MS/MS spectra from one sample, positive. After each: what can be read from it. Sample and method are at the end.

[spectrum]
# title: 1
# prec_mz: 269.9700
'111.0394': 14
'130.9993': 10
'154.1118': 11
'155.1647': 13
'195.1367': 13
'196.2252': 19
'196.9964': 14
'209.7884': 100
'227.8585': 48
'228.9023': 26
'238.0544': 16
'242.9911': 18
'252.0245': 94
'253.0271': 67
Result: Likely inorganic or metal-containing ion. This scan alone may not settle the call. Estimated probability 0.78. RT = 208 s

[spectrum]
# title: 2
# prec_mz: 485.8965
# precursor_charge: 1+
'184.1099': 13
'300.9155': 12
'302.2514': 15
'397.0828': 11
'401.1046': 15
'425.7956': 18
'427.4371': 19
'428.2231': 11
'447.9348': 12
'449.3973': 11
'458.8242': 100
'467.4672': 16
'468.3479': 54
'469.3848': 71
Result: Likely inorganic or metal-containing ion. This scan alone may not settle the call. Estimated probability 0.78. RT = 210 s

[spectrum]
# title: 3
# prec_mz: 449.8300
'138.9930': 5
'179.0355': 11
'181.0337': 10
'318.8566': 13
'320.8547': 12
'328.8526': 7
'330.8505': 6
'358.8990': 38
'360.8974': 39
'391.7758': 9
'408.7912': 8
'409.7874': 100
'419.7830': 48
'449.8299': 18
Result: Likely inorganic or metal-containing ion. Estimated probability 0.80. RT = 210 s

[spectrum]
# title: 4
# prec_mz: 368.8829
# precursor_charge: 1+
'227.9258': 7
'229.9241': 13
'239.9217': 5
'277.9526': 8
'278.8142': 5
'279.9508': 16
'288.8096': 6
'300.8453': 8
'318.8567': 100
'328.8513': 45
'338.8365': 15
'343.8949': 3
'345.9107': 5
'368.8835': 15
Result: Likely inorganic or metal-containing ion. Estimated probability 0.80. RT = 211 s

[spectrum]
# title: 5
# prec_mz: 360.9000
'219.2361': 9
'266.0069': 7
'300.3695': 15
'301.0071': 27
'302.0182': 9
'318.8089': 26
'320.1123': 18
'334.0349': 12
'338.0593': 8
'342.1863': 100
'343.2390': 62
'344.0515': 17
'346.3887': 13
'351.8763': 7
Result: Likely inorganic or metal-containing ion. This scan alone may not settle the call. Estimated probability 0.78. RT = 213 s

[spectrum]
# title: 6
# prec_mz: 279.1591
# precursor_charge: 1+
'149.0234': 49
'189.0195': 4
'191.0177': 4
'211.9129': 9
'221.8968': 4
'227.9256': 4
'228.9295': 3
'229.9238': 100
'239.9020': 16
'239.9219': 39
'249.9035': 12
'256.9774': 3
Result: Tentative composition C16H23O4+. Some main peaks are unassigned, so the spectrum may be mixed. RT = 214 s

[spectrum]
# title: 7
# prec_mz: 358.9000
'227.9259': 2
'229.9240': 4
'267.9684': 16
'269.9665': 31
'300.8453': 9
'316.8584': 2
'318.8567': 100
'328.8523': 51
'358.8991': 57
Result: Likely inorganic or metal-containing ion. Estimated probability 0.80. RT = 215 s

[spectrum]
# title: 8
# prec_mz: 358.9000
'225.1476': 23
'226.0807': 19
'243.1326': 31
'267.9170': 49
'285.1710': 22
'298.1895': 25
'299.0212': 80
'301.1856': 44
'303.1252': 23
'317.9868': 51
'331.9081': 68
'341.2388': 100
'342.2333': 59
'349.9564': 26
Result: Likely inorganic or metal-containing ion. This scan alone may not settle the call. Estimated probability 0.77. RT = 216 s

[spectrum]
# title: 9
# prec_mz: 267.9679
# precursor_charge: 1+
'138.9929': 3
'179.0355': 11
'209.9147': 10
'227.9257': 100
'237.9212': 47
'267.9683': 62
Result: Likely inorganic or metal-containing ion. Estimated probability 0.80. RT = 216 s

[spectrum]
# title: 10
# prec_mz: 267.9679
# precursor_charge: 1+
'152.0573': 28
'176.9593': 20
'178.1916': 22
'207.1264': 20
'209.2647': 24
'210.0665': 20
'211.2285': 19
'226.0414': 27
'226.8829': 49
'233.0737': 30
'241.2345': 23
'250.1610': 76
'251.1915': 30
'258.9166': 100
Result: Likely inorganic or metal-containing ion. This scan alone may not settle the call. Estimated probability 0.77. RT = 217 s

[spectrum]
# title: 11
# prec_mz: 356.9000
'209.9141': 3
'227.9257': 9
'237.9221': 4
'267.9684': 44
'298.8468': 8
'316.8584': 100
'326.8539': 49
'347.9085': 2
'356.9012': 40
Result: Likely inorganic or metal-containing ion. Estimated probability 0.80. RT = 219 s

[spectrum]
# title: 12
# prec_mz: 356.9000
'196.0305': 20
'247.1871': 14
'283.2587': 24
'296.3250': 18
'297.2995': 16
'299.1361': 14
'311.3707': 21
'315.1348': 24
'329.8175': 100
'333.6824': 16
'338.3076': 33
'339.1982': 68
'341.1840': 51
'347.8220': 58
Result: Likely inorganic or metal-containing ion. This scan alone may not settle the call. Estimated probability 0.78. RT = 220 s

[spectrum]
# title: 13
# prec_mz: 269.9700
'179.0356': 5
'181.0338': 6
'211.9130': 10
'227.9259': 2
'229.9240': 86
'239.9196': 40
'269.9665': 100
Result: Likely inorganic or metal-containing ion. Estimated probability 0.80. RT = 221 s

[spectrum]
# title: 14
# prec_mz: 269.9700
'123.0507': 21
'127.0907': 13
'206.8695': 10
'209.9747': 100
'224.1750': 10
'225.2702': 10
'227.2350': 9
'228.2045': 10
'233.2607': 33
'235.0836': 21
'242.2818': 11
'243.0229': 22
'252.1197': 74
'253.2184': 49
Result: Likely inorganic or metal-containing ion. This scan alone may not settle the call. Estimated probability 0.78. RT = 221 s

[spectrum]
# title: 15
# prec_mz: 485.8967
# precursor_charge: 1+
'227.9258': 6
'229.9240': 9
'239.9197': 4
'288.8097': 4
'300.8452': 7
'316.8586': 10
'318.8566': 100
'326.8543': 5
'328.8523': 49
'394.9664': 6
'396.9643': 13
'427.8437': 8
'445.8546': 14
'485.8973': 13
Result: Likely inorganic or metal-containing ion. Estimated probability 0.80. RT = 224 s

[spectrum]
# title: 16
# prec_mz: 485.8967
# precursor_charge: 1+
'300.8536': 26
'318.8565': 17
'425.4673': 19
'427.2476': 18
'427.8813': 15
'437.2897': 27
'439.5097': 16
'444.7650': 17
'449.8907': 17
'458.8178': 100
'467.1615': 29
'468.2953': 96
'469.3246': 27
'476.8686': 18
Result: Likely inorganic or metal-containing ion. This scan alone may not settle the call. Estimated probability 0.78. RT = 224 s

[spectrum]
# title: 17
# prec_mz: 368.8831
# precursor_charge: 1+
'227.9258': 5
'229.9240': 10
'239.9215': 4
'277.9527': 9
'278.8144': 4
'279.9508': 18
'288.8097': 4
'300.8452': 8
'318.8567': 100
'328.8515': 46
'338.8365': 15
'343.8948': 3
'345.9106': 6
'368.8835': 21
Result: Likely inorganic or metal-containing ion. Estimated probability 0.80. RT = 225 s

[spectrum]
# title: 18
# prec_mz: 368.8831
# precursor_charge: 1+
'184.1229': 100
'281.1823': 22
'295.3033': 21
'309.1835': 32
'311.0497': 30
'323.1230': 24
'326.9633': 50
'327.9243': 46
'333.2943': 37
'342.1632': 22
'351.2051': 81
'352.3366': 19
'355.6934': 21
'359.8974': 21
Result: Likely inorganic or metal-containing ion. This scan alone may not settle the call. Estimated probability 0.78. RT = 226 s

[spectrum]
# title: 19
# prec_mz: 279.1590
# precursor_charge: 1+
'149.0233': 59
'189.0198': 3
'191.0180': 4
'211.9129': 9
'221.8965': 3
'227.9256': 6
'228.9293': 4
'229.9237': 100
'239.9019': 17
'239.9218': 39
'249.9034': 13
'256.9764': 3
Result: Tentative composition C16H23O4+. Some main peaks are unassigned, so the spectrum may be mixed. RT = 227 s

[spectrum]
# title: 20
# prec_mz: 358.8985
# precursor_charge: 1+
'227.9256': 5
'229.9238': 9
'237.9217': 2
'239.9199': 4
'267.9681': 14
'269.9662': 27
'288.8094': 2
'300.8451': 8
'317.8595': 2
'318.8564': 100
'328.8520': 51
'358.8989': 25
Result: Likely inorganic or metal-containing ion. Estimated probability 0.80. RT = 229 s

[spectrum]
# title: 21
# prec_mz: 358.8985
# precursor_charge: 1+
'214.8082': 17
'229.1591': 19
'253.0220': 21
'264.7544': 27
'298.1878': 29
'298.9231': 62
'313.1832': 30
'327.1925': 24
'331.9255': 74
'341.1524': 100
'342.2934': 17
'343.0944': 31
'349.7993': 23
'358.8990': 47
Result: Likely inorganic or metal-containing ion. This scan alone may not settle the call. Estimated probability 0.78. RT = 229 s

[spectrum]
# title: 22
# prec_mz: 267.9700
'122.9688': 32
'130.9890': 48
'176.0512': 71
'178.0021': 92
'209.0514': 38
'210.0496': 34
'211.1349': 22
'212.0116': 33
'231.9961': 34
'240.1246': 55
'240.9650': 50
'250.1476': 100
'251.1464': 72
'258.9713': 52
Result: Likely inorganic or metal-containing ion. This scan alone may not settle the call. Estimated probability 0.78. RT = 232 s

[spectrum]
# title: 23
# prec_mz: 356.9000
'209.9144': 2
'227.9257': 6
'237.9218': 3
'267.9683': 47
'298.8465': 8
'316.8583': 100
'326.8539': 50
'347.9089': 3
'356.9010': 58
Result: Likely inorganic or metal-containing ion. Estimated probability 0.80. RT = 232 s

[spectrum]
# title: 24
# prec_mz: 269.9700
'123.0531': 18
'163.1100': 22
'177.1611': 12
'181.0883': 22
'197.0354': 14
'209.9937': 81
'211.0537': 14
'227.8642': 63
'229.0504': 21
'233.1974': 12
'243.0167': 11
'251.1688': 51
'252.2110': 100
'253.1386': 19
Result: Likely inorganic or metal-containing ion. This scan alone may not settle the call. Estimated probability 0.78. RT = 235 s

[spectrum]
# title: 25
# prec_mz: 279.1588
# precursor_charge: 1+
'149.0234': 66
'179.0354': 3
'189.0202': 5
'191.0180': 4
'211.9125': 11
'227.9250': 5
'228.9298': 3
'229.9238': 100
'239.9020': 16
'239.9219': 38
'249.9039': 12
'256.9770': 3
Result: Tentative composition C16H23O4+. Some main peaks are unassigned, so the spectrum may be mixed. RT = 236 s

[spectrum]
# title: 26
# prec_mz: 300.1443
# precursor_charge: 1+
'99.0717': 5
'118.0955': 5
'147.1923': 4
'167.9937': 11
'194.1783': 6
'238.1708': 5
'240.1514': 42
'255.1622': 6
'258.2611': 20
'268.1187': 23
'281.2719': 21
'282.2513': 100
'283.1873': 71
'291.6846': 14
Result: Tentative composition C14H22NO6+. This scan alone may not settle the call. Some main peaks are unassigned, so the spectrum may be mixed. RT = 237 s

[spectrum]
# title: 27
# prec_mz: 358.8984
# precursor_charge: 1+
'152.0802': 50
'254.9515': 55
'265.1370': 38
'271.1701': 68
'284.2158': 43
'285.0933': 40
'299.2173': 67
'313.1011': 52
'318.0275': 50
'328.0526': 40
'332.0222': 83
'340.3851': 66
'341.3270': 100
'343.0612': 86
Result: Likely inorganic or metal-containing ion. This scan alone may not settle the call. Estimated probability 0.78. RT = 238 s

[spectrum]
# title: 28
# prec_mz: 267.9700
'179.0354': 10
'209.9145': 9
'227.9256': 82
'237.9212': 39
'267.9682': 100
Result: Likely inorganic or metal-containing ion. Estimated probability 0.80. RT = 240 s

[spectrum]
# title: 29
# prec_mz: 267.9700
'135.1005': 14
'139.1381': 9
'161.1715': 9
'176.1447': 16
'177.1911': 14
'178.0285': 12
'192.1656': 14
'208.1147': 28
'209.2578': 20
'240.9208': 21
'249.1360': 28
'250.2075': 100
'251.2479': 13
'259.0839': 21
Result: Likely inorganic or metal-containing ion. This scan alone may not settle the call. Estimated probability 0.78. RT = 241 s

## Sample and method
Acquired on: LTQ Velos ETD
Run type: blank
Method: LC-MS/MS lipidomics, positive mode
Title: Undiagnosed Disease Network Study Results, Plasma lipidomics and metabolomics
